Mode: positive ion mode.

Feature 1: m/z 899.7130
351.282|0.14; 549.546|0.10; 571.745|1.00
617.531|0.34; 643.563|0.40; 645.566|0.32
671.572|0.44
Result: The ion is C57H96NaO6+. A better scan would help confirm this. It comes off at 27.0 min.

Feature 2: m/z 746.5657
131.071|0.04; 133.087|1.00 = C6H13O3+; 177.113|0.29 = C8H17O4+
184.074|0.21 = C9H12O4+•
Result: [M+NH4]+ of C37H76O13; a weak lead is CCCCCCCCCCCCCOCCOCCOCCOCCOCCOCCOCCOCCOCCOCCOCCOCCO or something close to it. It comes off at 7.4 min.
Candidates for C37H76O13 [M+NH4]+, with the chance of each: CCCCCCCCCCCCCOCCOCCOCCOCCOCCOCCOCCOCCOCCOCCOCCOCCO: 0.56; none of these: 0.44

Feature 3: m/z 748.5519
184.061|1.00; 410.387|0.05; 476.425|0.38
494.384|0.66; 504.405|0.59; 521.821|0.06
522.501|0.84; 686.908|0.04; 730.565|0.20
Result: Ranked ion formulas (unconfirmed): C40H79NO9P+ 0.64. Top candidate: [M+H]+ of C40H78NO9P. If C40H79NO9P+: peaks explained: 476.425 C27H59NO3P+, 184.061 C8H10NO4+. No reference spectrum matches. It comes off at 13.5 min.

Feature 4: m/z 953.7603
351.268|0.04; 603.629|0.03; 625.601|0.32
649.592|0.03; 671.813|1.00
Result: The ion is C61H102NaO6+. A better scan would help confirm this. Some main peaks are unassigned, so the spectrum may be mixed. It comes off at 27.5 min.

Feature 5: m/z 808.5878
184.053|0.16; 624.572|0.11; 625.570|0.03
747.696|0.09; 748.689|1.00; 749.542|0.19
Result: Ion formula probably C46H83NO8P+. Some main peaks are unassigned, so the spectrum may be mixed. It comes off at 19.2 min.

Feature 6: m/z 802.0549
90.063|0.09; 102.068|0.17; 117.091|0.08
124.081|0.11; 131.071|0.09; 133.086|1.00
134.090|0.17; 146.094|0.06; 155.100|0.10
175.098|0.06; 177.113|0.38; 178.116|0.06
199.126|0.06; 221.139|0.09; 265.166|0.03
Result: By mass alone: 133.086 C6H13O3+, 131.071 C6H11O3+, 117.091 C6H13O2+. Formula: undetermined. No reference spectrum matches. It comes off at 6.5 min.

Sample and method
Organism: Homo sapiens
Mass spectrometer: LTQ Orbitrap Velos
Preparation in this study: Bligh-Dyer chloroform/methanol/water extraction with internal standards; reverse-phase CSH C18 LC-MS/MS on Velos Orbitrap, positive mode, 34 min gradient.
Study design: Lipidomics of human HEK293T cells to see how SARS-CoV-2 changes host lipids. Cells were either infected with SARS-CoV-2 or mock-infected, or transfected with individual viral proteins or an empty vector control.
Treatment: viral protein NSP1 plasmid
Material: cells
Strain: HEK293T
Time: 48 h
Data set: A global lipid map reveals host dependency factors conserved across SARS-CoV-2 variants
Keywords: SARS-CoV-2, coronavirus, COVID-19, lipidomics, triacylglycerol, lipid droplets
